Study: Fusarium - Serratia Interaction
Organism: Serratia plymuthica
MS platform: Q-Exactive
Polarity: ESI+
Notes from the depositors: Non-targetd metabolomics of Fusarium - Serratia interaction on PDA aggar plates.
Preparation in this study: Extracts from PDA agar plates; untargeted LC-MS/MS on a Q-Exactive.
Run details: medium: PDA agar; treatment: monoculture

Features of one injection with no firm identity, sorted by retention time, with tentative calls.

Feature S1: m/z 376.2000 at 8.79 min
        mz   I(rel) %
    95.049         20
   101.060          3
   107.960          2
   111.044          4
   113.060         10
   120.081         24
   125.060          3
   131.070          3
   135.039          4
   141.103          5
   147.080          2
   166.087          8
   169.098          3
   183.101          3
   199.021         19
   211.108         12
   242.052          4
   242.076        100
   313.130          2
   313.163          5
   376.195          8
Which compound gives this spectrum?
Small ions: 120.081 C8H10N+, 113.060 C6H9O2+, 95.049 C6H7O+. No formula scored well. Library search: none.

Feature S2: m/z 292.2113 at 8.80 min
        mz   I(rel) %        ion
    83.049          5   C5H7O+
    91.069          3
    97.065          5 C6H9O+ (C8H21NO4 lost)
   101.060          6 C5H9O2+ (C9H21NO3 lost)
   111.044         20 C6H7O2+ (C8H23NO3 lost)
   113.060          3
   115.076         15 C6H11O2+ (C8H19NO3 lost)
   120.081          4
   129.055         73 C6H9O3+ (C8H21NO2 lost)
   129.092          5 C7H13O2+ (C7H17NO3 lost)
   141.091         62 C8H13O2+ (C6H17NO3 lost)
   157.086         59 C8H13O3+ (C6H17NO2 lost)
   183.102         69
   215.127          5 C11H19O4+ (C3H11NO lost)
   229.144        100 C12H21O4+ (C2H9NO lost)
   247.153          4 C12H23O5+ (C2H7N lost)
   274.106         26
What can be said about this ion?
Ion formula probably C14H30NO5+. (p = 0.51)

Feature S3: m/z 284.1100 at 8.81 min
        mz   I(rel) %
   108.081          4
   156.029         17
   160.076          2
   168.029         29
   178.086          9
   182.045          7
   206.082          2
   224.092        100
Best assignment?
Formula candidates: C11H19NNaO6+ (score 0.12, explains 72%). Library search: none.

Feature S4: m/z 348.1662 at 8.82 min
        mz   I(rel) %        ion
    85.029         10  C4H5O2+
    85.065          8   C5H9O+
   101.060        100  C5H9O2+
   111.044         27  C6H7O2+
   113.023         16  C5H5O3+
   113.060         38  C6H9O2+
   115.075         41 C6H11O2+
   129.055          7  C6H9O3+
   131.070         14 C6H11O3+
   141.091          6 C8H13O2+
   171.065         11 C8H11O4+ (C7H15NO4 lost)
   185.081         44 C9H13O4+ (C6H13NO4 lost)
   199.060          2
   213.076          2
   241.107          6 C12H17O5+ (C3H9NO3 lost)
   259.118          5 C12H19O6+ (C3H7NO2 lost)
   307.114          8
   313.128         65 C15H21O7+ (H2O + NH3 lost)
   313.163          7
Which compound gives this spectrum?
C15H26NO8+; most likely C15H22O8 as [M+NH4]+. No structure assigned. (p = 0.86)

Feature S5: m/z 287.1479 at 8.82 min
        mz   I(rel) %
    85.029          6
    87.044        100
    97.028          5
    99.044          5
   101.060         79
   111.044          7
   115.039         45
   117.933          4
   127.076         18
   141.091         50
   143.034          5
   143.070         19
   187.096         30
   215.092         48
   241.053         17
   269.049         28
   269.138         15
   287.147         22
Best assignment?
Precursor loses H2O to 269.138, C6H10O4 to 141.091. Formula candidates: C14H23O6+ (score 0.86, explains 86%). If right, neutral C14H22O6, [M+H]+. Under C14H23O6+: assigned ions: 269.138 C14H21O5+, 215.092 C10H15O5+, 187.096 C9H15O4+, 143.070 C7H11O3+, 143.034 C6H7O4+, 141.091 C8H13O2+, 127.076 C7H11O2+, 115.039 C5H7O3+, 111.044 C6H7O2+, 101.060 C5H9O2+, 99.044 C5H7O2+, 97.028 C5H5O2+, 87.044 C4H7O2+, 85.029 C4H5O2+. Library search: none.

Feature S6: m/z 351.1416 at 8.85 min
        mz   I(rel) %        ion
   111.044          3
   241.105        100 C10H18NaO5+ (C6H6O2 lost)
   275.039          4
   319.065         19
   351.142         46 C16H24NaO7+ precursor
What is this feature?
C16H24NaO7+; most likely C16H24O7 as [M+Na]+. No structure assigned. (p = 0.77)

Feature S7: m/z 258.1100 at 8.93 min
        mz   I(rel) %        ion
   119.052          5
   138.055          9 C7H8NO2+ (C6H9NaO lost)
   140.034          5 C6H6NO3+ (C7H11Na lost)
   140.128          5
   152.107         32 C9H14NO+ (C4H3NaO2 lost)
   180.102         19 C10H14NO2+ (C3H3NaO lost)
   188.069          5 C9H11NNaO2+ (C4H6O lost)
   198.113         22 C10H16NO3+ (C3HNa lost)
   212.128         52
   258.110        100 C13H17NNaO3+ precursor
Which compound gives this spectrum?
C13H17NNaO3+; most likely C13H17NO3 as [M+Na]+. No structure assigned. Another ion of the same compound would help confirm this. (p = 0.83)

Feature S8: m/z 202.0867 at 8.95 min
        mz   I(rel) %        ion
    83.049          3
    84.045          3
    84.053          3
    86.097          5
   101.060          4
   102.063          3
   111.044          4 C6H7O2+ (C6H5N lost)
   112.047         11
   129.055          5
   130.050          3
   130.058         11
   132.081          4
   141.091          3
   142.066          3
   142.094         19
   143.073          4
   157.064          2
   158.096          3
   160.076        100 C10H10NO+ (C2H2O lost)
   170.061          5 C11H8NO+ (CH4O lost)
   174.091         12 C11H12NO+ (CO lost)
   202.086         67 C12H12NO2+ precursor
What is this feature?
Ion formula probably C12H12NO2+. (p = 0.81)

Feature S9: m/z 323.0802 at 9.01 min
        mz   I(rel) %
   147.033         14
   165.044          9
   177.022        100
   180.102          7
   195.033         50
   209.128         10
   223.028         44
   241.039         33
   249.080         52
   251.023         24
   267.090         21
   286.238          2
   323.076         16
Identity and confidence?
Precursor loses C2H2O3 to 249.080, C6H10O4 to 177.022. Formula candidates: C13H15N4O4S+ (score 0.20, explains 87%). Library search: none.

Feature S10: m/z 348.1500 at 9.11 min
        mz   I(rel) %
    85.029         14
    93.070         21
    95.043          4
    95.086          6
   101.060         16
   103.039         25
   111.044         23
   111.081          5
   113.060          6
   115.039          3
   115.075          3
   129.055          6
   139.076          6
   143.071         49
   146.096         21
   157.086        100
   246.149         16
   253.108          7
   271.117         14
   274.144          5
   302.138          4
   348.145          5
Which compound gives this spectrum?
Small ions: 146.096 C10H12N+, 143.071 C7H11O3+, 111.081 C7H11O+, 103.039 C4H7O3+, 101.060 C5H9O2+, 95.086 C7H11+, 93.070 C7H9+, 85.029 C4H5O2+. No formula scored well. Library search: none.

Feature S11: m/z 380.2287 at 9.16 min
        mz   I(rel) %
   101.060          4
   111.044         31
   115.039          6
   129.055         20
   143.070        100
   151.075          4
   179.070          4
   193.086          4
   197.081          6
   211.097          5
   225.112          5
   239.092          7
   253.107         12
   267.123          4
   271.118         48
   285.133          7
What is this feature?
Small ions: 143.070 C7H11O3+, 115.039 C5H7O3+, 111.044 C6H7O2+. Formula candidates: C17H34NO8+ (score 0.18, explains 69%). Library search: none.

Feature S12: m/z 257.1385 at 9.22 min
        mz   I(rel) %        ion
    85.029          2
   109.065          3
   111.044          3
   111.080          6 C7H11O+ (C6H10O4 lost)
   113.023          2
   115.039         19 C5H7O3+ (C8H14O2 lost)
   129.055          3
   139.075         19 C8H11O2+ (C5H10O3 lost)
   141.055        100 C7H9O3+ (C6H12O2 lost)
   143.107         28 C8H15O2+ (C5H6O3 lost)
   157.087          3
   167.070         18 C9H11O3+ (C4H10O2 lost)
   179.070          3
   185.081         35 C9H13O4+ (C4H8O lost)
   197.081         10 C10H13O4+ (C3H8O lost)
   257.137         10 C13H21O5+ precursor
Annotation?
Ion formula probably C13H21O5+. (p = 0.61)

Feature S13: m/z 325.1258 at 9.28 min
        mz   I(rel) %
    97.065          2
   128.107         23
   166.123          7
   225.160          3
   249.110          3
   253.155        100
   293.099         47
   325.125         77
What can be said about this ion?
Ion formula probably C14H22NaO7+. This scan alone may not settle the call.

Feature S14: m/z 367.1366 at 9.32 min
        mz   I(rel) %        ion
    75.877          1
    79.919          1
    96.110          1
   107.060          1
   138.063          1
   175.124          2
   209.079          1 C9H14NaO4+ (C7H10O4 lost)
   221.129          5
   251.090          1
   267.085         12 C11H16NaO6+ (C5H8O2 lost)
   326.129          2
   367.136        100 C16H24NaO8+ precursor
Which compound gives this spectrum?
Ion formula probably C16H24NaO8+. (p = 0.73)

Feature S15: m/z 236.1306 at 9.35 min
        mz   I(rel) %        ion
   105.070          2
   120.081        100 C8H10N+ (C5H8O3 lost)
   159.065          9
   163.076          3
   176.107         15 C11H14NO+ (C2H4O2 lost)
   180.102         32 C10H14NO2+ (C3H4O lost)
   204.102          3
Which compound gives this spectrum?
C13H18NO3+; most likely C13H17NO3 as [M+H]+. No structure assigned. (p = 0.84)

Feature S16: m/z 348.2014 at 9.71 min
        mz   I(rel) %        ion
    93.070          5    C7H9+
    95.085          5   C7H11+
   101.060          8  C5H9O2+
   101.892          4
   103.039         10  C4H7O3+
   111.044         45  C6H7O2+
   111.081          5  C7H11O+
   139.075          6 C8H11O2+
   143.070        100 C7H11O3+
   146.096         17
   157.086         92 C8H13O3+ (C8H17NO4 lost)
   246.149          9 C15H20NO2+ (CH10O5 lost)
   250.106          5 C13H16NO4+ (C3H14O3 lost)
   271.118         24 C13H19O6+ (C3H11NO lost)
Which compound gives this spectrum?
C16H30NO7+; most likely C16H26O7 as [M+NH4]+. No structure assigned. (p = 0.86)

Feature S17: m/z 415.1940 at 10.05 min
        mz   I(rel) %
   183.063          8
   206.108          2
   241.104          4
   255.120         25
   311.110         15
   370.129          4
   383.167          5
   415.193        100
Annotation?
Precursor loses CH4O to 383.167. No formula scored well. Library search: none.

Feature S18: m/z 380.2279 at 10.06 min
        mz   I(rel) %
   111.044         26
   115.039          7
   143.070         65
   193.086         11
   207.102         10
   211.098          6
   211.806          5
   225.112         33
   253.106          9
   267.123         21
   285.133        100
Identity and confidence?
Formula candidates: C17H34NO8+ (score 0.80, explains 73%). If right, neutral C17H30O8, [M+NH4]+. Under C17H34NO8+: main product ions: 285.133 C14H21O6+, 267.123 C14H19O5+, 207.102 C12H15O3+, 193.086 C11H13O3+, 143.070 C7H11O3+, 115.039 C5H7O3+, 111.044 C6H7O2+. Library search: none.

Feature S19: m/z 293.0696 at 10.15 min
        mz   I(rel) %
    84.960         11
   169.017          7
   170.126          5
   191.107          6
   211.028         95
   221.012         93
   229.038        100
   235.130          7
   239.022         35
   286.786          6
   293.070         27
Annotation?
Formula candidates: C11H17O7S+ (score 0.12, explains 74%); C12H13N4O3S+ (score 0.11, explains 74%). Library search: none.

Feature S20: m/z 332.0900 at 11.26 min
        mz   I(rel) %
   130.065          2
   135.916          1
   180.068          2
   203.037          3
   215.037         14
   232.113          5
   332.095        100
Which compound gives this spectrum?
Small ions: 130.065 C9H8N+. Formula candidates: C12H18N3O6S+ (score 0.10, explains 93%). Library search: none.

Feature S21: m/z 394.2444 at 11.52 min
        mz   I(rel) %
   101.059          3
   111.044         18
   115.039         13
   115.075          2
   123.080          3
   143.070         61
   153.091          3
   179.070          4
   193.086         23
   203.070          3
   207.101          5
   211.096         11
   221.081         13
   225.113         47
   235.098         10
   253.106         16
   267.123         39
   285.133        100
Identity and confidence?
Small ions: 115.039 C5H7O3+, 111.044 C6H7O2+. No formula scored well. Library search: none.

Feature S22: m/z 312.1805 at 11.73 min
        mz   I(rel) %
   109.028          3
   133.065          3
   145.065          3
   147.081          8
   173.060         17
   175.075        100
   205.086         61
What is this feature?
Ion formula probably C16H26NO5+. Much of the strong signal is not assigned to this ion.
